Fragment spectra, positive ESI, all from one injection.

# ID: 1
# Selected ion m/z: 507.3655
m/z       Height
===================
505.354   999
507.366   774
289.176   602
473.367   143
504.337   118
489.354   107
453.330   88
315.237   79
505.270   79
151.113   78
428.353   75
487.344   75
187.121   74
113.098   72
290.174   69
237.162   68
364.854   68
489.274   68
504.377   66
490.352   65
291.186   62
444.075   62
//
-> Tentative composition C30H51O6+. A better scan would help confirm this. Retention 4.6 min.

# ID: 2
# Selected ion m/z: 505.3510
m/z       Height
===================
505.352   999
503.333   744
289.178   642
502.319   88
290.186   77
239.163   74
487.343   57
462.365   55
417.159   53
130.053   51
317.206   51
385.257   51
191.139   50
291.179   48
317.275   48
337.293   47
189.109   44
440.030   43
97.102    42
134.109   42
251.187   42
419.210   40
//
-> Tentative composition C28H50NaO6+. A better scan would help confirm this. Retention 4.6 min.

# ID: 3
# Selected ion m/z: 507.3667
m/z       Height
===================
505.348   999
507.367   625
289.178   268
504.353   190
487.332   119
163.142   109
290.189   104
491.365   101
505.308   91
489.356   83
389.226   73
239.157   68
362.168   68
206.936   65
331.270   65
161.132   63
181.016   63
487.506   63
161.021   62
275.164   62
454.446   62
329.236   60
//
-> Tentative composition C30H51O6+. A better scan would help confirm this. Retention 4.6 min.

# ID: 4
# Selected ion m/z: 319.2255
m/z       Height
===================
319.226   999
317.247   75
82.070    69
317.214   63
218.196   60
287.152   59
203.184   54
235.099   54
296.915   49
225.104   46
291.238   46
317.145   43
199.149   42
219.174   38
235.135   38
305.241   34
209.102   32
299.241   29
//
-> Tentative composition C20H31O3+. A better scan would help confirm this. Retention 4.6 min.

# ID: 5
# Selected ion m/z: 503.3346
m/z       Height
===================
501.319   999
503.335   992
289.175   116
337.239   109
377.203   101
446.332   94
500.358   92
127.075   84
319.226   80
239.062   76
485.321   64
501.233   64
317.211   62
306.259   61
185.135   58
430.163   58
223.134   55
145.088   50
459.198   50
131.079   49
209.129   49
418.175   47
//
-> Tentative composition C28H48NaO6+. Retention 4.7 min.

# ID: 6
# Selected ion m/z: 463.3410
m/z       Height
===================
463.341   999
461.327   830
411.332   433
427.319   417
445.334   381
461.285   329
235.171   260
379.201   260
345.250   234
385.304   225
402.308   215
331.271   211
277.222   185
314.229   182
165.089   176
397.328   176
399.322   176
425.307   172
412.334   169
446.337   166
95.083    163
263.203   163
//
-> Ion formula C26H48NaO5+; adduct and structure open. This ion alone may not settle the call. Retention 4.7 min.

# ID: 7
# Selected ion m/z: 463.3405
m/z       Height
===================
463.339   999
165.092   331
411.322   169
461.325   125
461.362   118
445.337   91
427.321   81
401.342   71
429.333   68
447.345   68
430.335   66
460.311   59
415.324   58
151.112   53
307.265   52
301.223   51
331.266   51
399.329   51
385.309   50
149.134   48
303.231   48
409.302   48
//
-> Tentative composition C28H47O5+. A better scan would help confirm this. Retention 4.7 min.

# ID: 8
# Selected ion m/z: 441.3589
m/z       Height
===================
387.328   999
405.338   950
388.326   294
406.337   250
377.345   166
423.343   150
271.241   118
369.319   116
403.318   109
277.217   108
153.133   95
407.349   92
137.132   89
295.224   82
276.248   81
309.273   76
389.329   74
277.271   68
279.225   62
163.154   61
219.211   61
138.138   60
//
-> C26H49O5+; most likely C26H48O5 as [M+H]+. No structure assigned. Retention 4.7 min.
Possible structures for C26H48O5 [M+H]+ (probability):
- CCCCCCCCCCCCCCCC(O)CC(O)CC(O)CC1CC=CC(=O)O1 (19%)
- Passifloricin A, CCCCCCCCCCCCCCC(O)CCC(O)CC(O)CC1CC=CC(=O)O1 (9%)
- something else (72%)
Assigned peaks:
- 137.132 = C10H17+
- 219.211 = C16H27+
- 295.224 = C18H31O3+
- 369.319 = C26H41O+ (H8O4 lost)
- 377.345 = C25H45O2+ (CH2O2 + H2O lost)
- 387.328 = C26H43O2+ (3 H2O lost)
- 405.338 = C26H45O3+ (2 H2O lost)
- 423.343 = C26H47O4+ (H2O lost)

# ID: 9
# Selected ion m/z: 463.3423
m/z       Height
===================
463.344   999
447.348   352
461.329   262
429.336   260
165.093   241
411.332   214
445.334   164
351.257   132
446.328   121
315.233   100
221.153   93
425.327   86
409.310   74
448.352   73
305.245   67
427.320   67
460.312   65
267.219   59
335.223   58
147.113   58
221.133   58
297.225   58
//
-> Tentative composition C26H48NaO5+. This ion alone may not settle the call. Retention 4.7 min.

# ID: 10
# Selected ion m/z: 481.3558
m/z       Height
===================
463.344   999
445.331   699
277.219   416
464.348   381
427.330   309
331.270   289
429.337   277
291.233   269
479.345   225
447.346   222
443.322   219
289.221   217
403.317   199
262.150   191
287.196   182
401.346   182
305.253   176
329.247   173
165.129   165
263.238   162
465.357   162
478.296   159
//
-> Tentative composition C28H49O6+. This ion alone may not settle the call. Retention 4.7 min.

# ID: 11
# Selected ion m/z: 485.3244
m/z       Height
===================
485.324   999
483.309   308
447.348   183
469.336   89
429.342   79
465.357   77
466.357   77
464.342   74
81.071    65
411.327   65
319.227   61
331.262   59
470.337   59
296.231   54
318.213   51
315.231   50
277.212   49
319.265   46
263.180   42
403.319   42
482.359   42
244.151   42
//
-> Tentative composition C28H46NaO5+. This ion alone may not settle the call. Retention 4.7 min.

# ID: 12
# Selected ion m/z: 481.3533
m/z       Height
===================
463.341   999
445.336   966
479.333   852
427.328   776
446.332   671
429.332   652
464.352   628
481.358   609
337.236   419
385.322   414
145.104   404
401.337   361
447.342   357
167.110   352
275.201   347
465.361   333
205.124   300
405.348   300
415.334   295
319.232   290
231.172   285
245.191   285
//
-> Tentative composition C28H49O6+. This ion alone may not settle the call. Retention 4.7 min.

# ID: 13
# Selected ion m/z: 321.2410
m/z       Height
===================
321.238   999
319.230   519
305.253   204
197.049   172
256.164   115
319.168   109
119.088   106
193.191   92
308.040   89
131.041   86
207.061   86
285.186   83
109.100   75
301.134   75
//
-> Ion formula C20H33O3+; adduct and structure open. A better scan would help confirm this. Much of the strong signal is not assigned to this ion. Retention 4.8 min.

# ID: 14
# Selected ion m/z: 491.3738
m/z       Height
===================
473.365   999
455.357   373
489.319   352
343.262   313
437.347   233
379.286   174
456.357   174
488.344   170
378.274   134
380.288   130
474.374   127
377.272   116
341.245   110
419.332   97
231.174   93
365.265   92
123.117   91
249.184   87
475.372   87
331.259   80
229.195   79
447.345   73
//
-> Tentative composition C30H51O5+. A better scan would help confirm this. Retention 4.8 min.
Assigned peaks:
- 123.117 = C9H15+
- 229.195 = C17H25+
- 231.174 = C16H23O+
- 249.184 = C16H25O2+
- 331.259 = C22H35O2+
- 343.262 = C23H35O2+
- 365.265 = C22H37O4+
- 377.272 = C23H37O4+
- 379.286 = C23H39O4+
- 419.332 = C30H43O+ (H8O4 lost)
- 447.345 = C28H47O4+ (C2H4O lost)
- 455.357 = C30H47O3+ (2 H2O lost)
- 473.365 = C30H49O4+ (H2O lost)

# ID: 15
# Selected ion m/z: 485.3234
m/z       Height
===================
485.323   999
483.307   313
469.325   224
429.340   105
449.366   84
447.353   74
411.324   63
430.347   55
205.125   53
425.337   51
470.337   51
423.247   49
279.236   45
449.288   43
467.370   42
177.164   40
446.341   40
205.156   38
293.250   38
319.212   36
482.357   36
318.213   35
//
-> Tentative composition C28H46NaO5+. This ion alone may not settle the call. Retention 4.8 min.

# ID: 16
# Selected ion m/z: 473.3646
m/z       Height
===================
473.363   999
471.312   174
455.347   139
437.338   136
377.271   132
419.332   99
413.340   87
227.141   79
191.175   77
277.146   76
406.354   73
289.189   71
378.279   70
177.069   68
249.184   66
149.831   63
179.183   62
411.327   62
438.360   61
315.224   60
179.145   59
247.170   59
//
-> Tentative composition C30H49O4+. A better scan would help confirm this. Retention 4.8 min.

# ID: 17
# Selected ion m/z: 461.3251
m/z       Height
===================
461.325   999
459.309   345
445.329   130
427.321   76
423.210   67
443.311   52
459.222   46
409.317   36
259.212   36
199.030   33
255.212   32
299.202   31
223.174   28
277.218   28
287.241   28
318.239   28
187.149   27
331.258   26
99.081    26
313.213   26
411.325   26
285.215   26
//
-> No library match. Formula: undetermined. Neutral losses: H2O to 443.311. Retention 4.8 min.

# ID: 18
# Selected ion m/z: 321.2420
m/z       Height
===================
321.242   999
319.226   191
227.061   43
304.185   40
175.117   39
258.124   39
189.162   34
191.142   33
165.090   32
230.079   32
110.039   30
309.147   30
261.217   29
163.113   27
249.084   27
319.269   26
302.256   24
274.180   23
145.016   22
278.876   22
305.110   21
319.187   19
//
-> Ion formula C20H33O3+; adduct and structure open. A better scan would help confirm this. Retention 4.8 min.

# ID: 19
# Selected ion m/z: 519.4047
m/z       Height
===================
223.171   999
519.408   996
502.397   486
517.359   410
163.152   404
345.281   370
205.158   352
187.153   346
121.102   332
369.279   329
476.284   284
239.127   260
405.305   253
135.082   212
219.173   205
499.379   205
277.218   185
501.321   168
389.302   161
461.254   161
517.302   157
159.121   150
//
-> Tentative composition C32H55O5+. Retention 4.8 min.

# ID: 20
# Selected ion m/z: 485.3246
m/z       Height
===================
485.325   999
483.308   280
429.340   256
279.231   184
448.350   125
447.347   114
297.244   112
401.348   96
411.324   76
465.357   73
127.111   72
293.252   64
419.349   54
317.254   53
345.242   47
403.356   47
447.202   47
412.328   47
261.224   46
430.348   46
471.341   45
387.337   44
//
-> Tentative composition C28H46NaO5+. This ion alone may not settle the call. Retention 4.8 min.

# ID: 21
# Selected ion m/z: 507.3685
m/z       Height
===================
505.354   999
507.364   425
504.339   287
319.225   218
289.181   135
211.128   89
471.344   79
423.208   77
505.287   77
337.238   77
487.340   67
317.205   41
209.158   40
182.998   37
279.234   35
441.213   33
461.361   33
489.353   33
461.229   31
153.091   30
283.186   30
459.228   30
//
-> Tentative composition C30H51O6+. Retention 4.8 min.

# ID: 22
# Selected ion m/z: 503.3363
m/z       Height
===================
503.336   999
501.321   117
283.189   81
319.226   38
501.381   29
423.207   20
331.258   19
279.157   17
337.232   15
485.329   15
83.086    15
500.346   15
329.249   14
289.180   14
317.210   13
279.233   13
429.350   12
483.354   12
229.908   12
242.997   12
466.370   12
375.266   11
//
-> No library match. Formula: undetermined. Neutral losses: H2O to 485.329. Low-mass fragments fit 83.086 C6H11+. Retention 4.8 min.

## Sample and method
Sample origin: Homo sapiens
Acquired on: maXis
Preparation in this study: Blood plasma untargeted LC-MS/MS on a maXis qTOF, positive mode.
This injection: treatment: probe drugs (omeprazole, dextromethorphan, caffeine, midazolam); time: 480 min after dosing; method: LC-MS/MS positive mode maXis; clinical group: before antibiotics; material: blood plasma
Dataset: INN - Drug Metabolism Blood
